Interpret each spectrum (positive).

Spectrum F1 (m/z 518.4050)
55.0550 : 58 = C4H7+
57.0707 : 49 = C4H9+
83.0861 : 47 = C6H11+
97.1016 : 97 = C7H13+
125.0963 : 72 = C8H13O+
189.1118 : 44 = C9H17O4+
227.1278 : 100 = C12H19O4+
245.1378 : 90
313.2733 : 94
483.3680 : 47 = C28H51O6+ (H2O + NH3 lost)
Identity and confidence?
Tentative composition C28H56NO7+. Collision energy 27.5.

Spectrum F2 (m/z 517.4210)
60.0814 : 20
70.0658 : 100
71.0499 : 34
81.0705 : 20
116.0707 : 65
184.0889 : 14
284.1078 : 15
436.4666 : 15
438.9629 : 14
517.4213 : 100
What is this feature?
By mass alone: 116.0707 C5H10NO2+, 81.0705 C6H9+, 70.0658 C4H8N+. Commonly read as 70.0658 (proline immonium), though other structures fit. Collision energy 27.5.

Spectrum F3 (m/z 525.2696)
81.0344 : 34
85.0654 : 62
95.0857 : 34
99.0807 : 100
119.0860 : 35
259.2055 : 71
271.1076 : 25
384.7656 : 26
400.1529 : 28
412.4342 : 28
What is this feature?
By mass alone: 119.0860 C9H11+, 99.0807 C6H11O+, 95.0857 C7H11+, 85.0654 C5H9O+. Collision energy 27.5.

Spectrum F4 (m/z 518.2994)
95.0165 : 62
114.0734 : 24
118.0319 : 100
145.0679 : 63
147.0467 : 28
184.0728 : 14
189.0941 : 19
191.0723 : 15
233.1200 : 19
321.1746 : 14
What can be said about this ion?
Unassigned. Collision energy 27.5.

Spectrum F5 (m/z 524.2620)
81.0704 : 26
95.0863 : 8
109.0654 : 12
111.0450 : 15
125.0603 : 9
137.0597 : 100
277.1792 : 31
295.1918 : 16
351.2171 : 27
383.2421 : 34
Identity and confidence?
By mass alone: 125.0603 C7H9O2+, 109.0654 C7H9O+, 81.0704 C6H9+. Collision energy 27.5.

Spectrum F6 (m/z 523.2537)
93.0704 : 58 = C7H9+
107.0857 : 49 = C8H11+
119.0860 : 79 = C9H11+
121.1013 : 100 = C9H13+
135.0806 : 88 = C9H11O+
157.1014 : 54 = C12H13+
173.1330 : 52 = C13H17+
199.1483 : 47 = C15H19+
257.1894 : 66
275.2017 : 62 = C18H27O2+
What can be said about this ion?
Tentative composition C27H39O10+. Estimated probability 0.77. Collision energy 27.5.

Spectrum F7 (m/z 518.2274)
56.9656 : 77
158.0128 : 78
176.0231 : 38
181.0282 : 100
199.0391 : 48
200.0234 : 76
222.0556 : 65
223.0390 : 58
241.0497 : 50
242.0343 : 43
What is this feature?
Unassigned. Collision energy 27.5.

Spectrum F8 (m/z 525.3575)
67.0548 : 100 = C5H7+
81.0705 : 69 = C6H9+
91.0546 : 78 = C7H7+
93.0703 : 56 = C7H9+
95.0857 : 65 = C7H11+
105.0702 : 54 = C8H9+
157.1010 : 51 = C12H13+
169.1009 : 56 = C13H13+
433.3104 : 65 = C30H41O2+ (C3H8O3 lost)
525.3594 : 83 = C33H49O5+ precursor
Which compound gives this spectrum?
Tentative composition C33H49O5+. Estimated probability 0.76. Collision energy 27.5.

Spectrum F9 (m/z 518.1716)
57.0341 : 7 = C3H5O+
69.0340 : 11 = C4H5O+
85.0290 : 54 = C4H5O2+
95.0132 : 100 = C5H3O2+
97.0288 : 12 = C5H5O2+
113.0237 : 8 = C5H5O3+
129.0183 : 14 = C5H5O4+
141.0182 : 47 = C6H5O4+
145.0492 : 10 = C6H9O4+
177.0393 : 98 = C6H9O6+
Best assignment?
Likely formula C18H28O16 ([M+NH4]+, ion C18H32NO16+). Estimated probability 0.79. Collision energy 27.5.
Ranked candidates for C18H28O16 [M+NH4]+: O=C1OC(C(O)CO)C(OC2OC(CO)C(OC3OC(CO)C(O)C(O)C3O)C(O)C2O)=C1O: 0.34 | O=C1OC(C(O)CO)C(OC2OC(CO)C(O)C(O)C2O)=C1OC1OC(CO)C(O)C(O)C1O: 0.15 | O=C1OC(C(O)COC2OC(CO)C(OC3OC(CO)C(O)C(O)C3O)C(O)C2O)C(O)=C1O: 0.06 | O=C1OC(C(O)CO)C(O)=C1OC1(CO)OC(COC2(CO)OC(CO)C(O)C2O)C(O)C1O: 0.05 | none of these: 0.40

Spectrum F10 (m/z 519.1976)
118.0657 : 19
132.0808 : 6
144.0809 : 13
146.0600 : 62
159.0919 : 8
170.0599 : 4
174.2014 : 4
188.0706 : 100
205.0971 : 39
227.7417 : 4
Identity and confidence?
Candidate ion formulas, none certain: C25H31N2O10+ 0.51. Under C25H31N2O10+: peaks explained: 205.0971 C11H13N2O2+, 188.0706 C11H10NO2+, 170.0599 C11H8NO+, 159.0919 C10H11N2+, 146.0600 C9H8NO+, 144.0809 C10H10N+, 132.0808 C9H10N+, 118.0657 C8H8N+. Collision energy 27.5.

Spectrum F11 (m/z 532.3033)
60.0815 : 6 = C3H10N+
86.0971 : 40 = C5H12N+
104.1071 : 6 = C5H14NO+
124.9997 : 18 = C2H6O4P+
139.8369 : 4
184.0733 : 100 = C5H15NO4P+
277.0499 : 4
311.1639 : 4
411.1190 : 4
532.2953 : 5
What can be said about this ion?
Tentatively the lipid PC 18:3 (C26H46NO8P, [M+H]+). Estimated probability 0.51. Collision energy 27.5.

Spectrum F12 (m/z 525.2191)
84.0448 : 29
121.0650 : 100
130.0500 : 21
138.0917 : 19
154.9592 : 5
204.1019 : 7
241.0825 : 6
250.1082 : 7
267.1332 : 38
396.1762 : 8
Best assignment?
By mass alone: 138.0917 C8H12NO+, 130.0500 C5H8NO3+, 121.0650 C8H9O+, 84.0448 C4H6NO+. Commonly read as 84.0448 (glutamate or glutamine fragment), though other structures fit. Collision energy 27.5.

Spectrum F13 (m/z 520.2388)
67.0551 : 15 = C5H7+
71.0502 : 16 = C4H7O+
85.0293 : 33 = C4H5O2+
85.0654 : 69 = C5H9O+
93.0704 : 20 = C7H9+
183.1165 : 17 = C14H15+
201.1281 : 18 = C14H17O+
219.1390 : 15 = C14H19O2+
237.1489 : 31 = C14H21O3+
255.1588 : 100 = C14H23O4+
What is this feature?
Tentative composition C23H38NO12+. Estimated probability 0.79. Collision energy 27.5.

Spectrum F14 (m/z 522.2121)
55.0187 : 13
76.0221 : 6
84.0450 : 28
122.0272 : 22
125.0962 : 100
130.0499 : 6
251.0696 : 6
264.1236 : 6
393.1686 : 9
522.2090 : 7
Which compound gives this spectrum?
Candidate ion formulas, none certain: C21H36N3O10S+ 0.08. By mass alone: 130.0499 C5H8NO3+, 125.0962 C8H13O+, 84.0450 C4H6NO+. Commonly read as 84.0450 (glutamate or glutamine fragment), though other structures fit. Collision energy 27.5.

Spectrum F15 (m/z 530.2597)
93.0703 : 38 = C7H9+
107.0858 : 67 = C8H11+
121.1014 : 50 = C9H13+
131.0857 : 35 = C10H11+
145.1015 : 61 = C11H13+
153.0911 : 30 = C9H13O2+
159.1176 : 30 = C12H15+
187.1486 : 60 = C14H19+
201.1627 : 28
247.1694 : 100 = C16H23O2+
Which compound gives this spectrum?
Tentative composition C25H40NO11+. Estimated probability 0.57. Collision energy 27.5.

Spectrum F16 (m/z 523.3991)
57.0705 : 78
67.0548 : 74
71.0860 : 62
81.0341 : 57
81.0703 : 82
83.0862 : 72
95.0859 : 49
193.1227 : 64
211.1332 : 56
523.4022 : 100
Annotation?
Candidate ion formulas, none certain: C31H55O6+ 0.90. If right, neutral C31H54O6, [M+H]+. Under C31H55O6+: peaks explained: 211.1332 C12H19O3+, 193.1227 C12H17O2+, 95.0859 C7H11+, 83.0862 C6H11+, 81.0703 C6H9+, 81.0341 C5H5O+, 71.0860 C5H11+, 67.0548 C5H7+, 57.0705 C4H9+. Collision energy 27.5.

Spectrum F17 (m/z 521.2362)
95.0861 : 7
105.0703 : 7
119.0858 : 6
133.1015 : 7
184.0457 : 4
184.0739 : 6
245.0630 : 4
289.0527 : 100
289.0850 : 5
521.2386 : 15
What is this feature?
By mass alone: 133.1015 C10H13+, 119.0858 C9H11+, 105.0703 C8H9+, 95.0861 C7H11+. Collision energy 27.5.

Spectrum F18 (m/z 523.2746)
69.0706 : 94 = C5H9+
81.0703 : 69 = C6H9+
83.0861 : 54 = C6H11+
95.0860 : 71 = C7H11+
109.1013 : 100 = C8H13+
123.1169 : 67 = C9H15+
127.1119 : 49 = C8H15O+
221.1896 : 68 = C15H25O+
239.2000 : 82
257.2113 : 56 = C15H29O3+
What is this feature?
Tentative composition C24H43O12+. Estimated probability 0.79. Collision energy 27.5.

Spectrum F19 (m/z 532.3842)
57.0707 : 94 = C4H9+
89.0602 : 100
121.0649 : 55 = C8H9O+
133.0859 : 69
165.0918 : 19 = C10H13O2+
177.1126 : 22
233.1894 : 23
277.2164 : 31 = C18H29O2+
403.2334 : 32 = C20H35O8+
515.3584 : 28 = C28H51O8+ (NH3 lost)
Best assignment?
[M+NH4]+ of C28H50O8, probably CC(C)(C)CC(C)(C)c1ccc(OCCOCCOCCOCCOCCOCCOCCO)cc1. Estimated probability 0.75. Collision energy 27.5.
Ranked candidates for C28H50O8 [M+NH4]+: CC(C)(C)CC(C)(C)c1ccc(OCCOCCOCCOCCOCCOCCOCCO)cc1: 0.75 | none of these: 0.25

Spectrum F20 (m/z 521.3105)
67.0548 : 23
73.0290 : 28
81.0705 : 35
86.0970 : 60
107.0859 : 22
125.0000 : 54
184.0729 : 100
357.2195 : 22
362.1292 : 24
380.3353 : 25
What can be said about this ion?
By mass alone: 107.0859 C8H11+, 86.0970 C5H12N+, 81.0705 C6H9+, 73.0290 C3H5O2+, 67.0548 C5H7+. Collision energy 27.5.

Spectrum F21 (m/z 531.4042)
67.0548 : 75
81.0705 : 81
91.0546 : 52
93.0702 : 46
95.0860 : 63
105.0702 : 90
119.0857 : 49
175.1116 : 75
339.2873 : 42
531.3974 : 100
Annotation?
Candidate ion formulas, none certain: C33H55O5+ 0.87. Under C33H55O5+: main product ions: 175.1116 C12H15O+, 119.0857 C9H11+, 105.0702 C8H9+, 95.0860 C7H11+, 93.0702 C7H9+, 91.0546 C7H7+, 81.0705 C6H9+, 67.0548 C5H7+. Collision energy 27.5.

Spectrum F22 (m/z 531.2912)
56.0503 : 16 = C3H6N+
69.0702 : 20 = C5H9+
84.0450 : 100 = C4H6NO+
102.0554 : 71 = C4H8NO2+
113.8953 : 17
130.0499 : 18 = C5H8NO3+
162.9202 : 17
208.2065 : 18 = C14H26N+
258.1170 : 21
435.0729 : 19
What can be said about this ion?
Tentative composition C25H43N2O10+. Estimated probability 0.51. Collision energy 27.5.

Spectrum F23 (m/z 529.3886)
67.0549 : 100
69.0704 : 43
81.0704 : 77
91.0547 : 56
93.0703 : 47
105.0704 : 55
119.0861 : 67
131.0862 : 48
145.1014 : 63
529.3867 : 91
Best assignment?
By mass alone: 145.1014 C11H13+, 131.0862 C10H11+, 119.0861 C9H11+, 105.0704 C8H9+, 93.0703 C7H9+, 91.0547 C7H7+, 81.0704 C6H9+, 69.0704 C5H9+. Commonly read as 91.0547 (benzyl or tropylium), though other structures fit. Collision energy 27.5.

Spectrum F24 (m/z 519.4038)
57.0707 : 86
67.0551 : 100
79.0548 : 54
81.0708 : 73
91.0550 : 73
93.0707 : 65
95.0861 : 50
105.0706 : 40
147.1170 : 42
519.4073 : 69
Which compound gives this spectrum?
By mass alone: 147.1170 C11H15+, 105.0706 C8H9+, 95.0861 C7H11+, 79.0548 C6H7+. Collision energy 27.5.

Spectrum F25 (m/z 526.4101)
57.0707 : 38 = C4H9+
67.0549 : 33 = C5H7+
89.0601 : 38
91.0547 : 100 = C7H7+
105.0703 : 37 = C8H9+
133.0861 : 40
133.1012 : 92 = C10H13+
253.1438 : 35 = C14H21O4+
313.2735 : 88 = C19H37O3+
491.3736 : 38 = C30H51O5+ (H2O + NH3 lost)
Which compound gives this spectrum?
Tentative composition C30H56NO6+. Collision energy 27.5.

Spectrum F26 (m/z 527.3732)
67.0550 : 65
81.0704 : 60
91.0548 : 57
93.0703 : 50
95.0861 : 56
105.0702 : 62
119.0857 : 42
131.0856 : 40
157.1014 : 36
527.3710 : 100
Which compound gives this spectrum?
By mass alone: 157.1014 C12H13+, 131.0856 C10H11+, 119.0857 C9H11+, 105.0702 C8H9+, 95.0861 C7H11+, 93.0703 C7H9+, 91.0548 C7H7+, 81.0704 C6H9+. Commonly read as 91.0548 (benzyl or tropylium), though other structures fit. Collision energy 27.5.

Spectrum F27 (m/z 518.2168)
58.9957 : 18 = C2H3S+
76.0222 : 100 = C2H6NS+
91.0543 : 20 = C7H7+
105.0701 : 29 = C8H9+
116.0169 : 14 = C4H6NOS+
131.0855 : 22 = C10H11+
133.1010 : 16 = C10H13+
162.0215 : 40
179.0484 : 65 = C5H11N2O3S+
308.0909 : 23 = C10H18N3O6S+
Identity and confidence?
Likely formula C22H35N3O9S ([M+H]+, ion C22H36N3O9S+). Estimated probability 0.89. Collision energy 27.5.

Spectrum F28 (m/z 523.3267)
58.0658 : 64
67.0549 : 100 = C5H7+
81.0704 : 98 = C6H9+
91.0547 : 52 = C7H7+
93.0701 : 67 = C7H9+
95.0859 : 42 = C7H11+
146.9889 : 41
179.0712 : 38 = C10H11O3+
236.1479 : 59
308.8883 : 40
Which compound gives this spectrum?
Tentative composition C29H47O8+. Estimated probability 0.74. Collision energy 27.5.

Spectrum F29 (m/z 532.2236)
69.0342 : 23 = C4H5O+
85.0290 : 29 = C4H5O2+
87.0446 : 100 = C4H7O2+
97.0289 : 8 = C5H5O2+
105.0550 : 54 = C4H9O3+
127.0391 : 6 = C6H7O3+
128.0705 : 9
145.0494 : 6 = C6H9O4+
173.0809 : 16 = C8H13O4+
191.0913 : 40 = C8H15O5+
Best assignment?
Likely formula C20H34O15 ([M+NH4]+, ion C20H38NO15+). Estimated probability 0.70. Collision energy 27.5.
Ranked candidates for C20H34O15 [M+NH4]+: COC1OC(COC(=O)CC(C)(C)C(=O)OO)C(OC2OC(CO)C(OC)C(O)C2O)C(O)C1O: 0.14 | C=CCOC1OC(COC2OC(CO)C(O)C(O)C2O)C(O)C(O)C1OC1OC(CO)C(O)C1O: 0.09 | CC1OC(OC2C(CO)OCCC2OC2OC(CO)C(O)C(OCC(=O)O)C2O)C(O)C(O)C1O: 0.07 | none of these: 0.70

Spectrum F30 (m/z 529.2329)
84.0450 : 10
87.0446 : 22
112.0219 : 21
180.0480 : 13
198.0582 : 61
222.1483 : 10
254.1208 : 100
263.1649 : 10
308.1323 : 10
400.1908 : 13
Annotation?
Candidate ion formulas, none certain: C23H37N4O8S+ 0.11. Precursor loses C5H7NO3 to 400.1908. By mass alone: 87.0446 C4H7O2+, 84.0450 C4H6NO+. Collision energy 27.5.

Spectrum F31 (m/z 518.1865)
103.0551 : 5 = C8H7+
120.0809 : 100 = C8H10N+
131.0503 : 3
166.0862 : 46 = C9H12NO2+
Identity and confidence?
Tentative composition C22H32NO13+. Estimated probability 0.88. Collision energy 27.5.

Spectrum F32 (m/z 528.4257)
57.0708 : 64 = C4H9+
67.0549 : 41 = C5H7+
71.0862 : 40 = C5H11+
93.0705 : 46 = C7H9+
95.0862 : 45 = C7H11+
107.0862 : 33 = C8H11+
135.1170 : 53 = C10H15+
255.1587 : 100 = C14H23O4+
313.2740 : 84 = C19H37O3+
493.3884 : 86 = C30H53O5+ (H2O + NH3 lost)
Annotation?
Tentative composition C30H58NO6+. Collision energy 27.5.

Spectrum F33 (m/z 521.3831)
57.0707 : 63 = C4H9+
67.0549 : 42 = C5H7+
71.0858 : 33 = C5H11+
81.0706 : 41 = C6H9+
93.0705 : 43 = C7H9+
95.0857 : 75 = C7H11+
163.1121 : 82 = C11H15O+
227.1283 : 100 = C12H19O4+
259.9492 : 33
521.3849 : 84 = C31H53O6+ precursor
Best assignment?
Tentative composition C31H53O6+. Estimated probability 0.81. Collision energy 27.5.

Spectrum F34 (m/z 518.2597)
81.0340 : 38 = C5H5O+
85.0291 : 56 = C4H5O2+
86.0968 : 36
97.0288 : 55 = C5H5O2+
105.0706 : 43 = C8H9+
109.0291 : 37 = C6H5O2+
127.0391 : 66 = C6H7O3+
149.0965 : 34 = C10H13O+
217.1594 : 100 = C15H21O+
483.2211 : 42
Best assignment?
Tentative composition C24H40NO11+. Estimated probability 0.83. Collision energy 27.5.

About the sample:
Species named by the depositors: Physcomitrium patens
Instrument: Q Exactive
Study: Reference metabolome of Physcomitrium patens, several tissues, redundant spectra removed
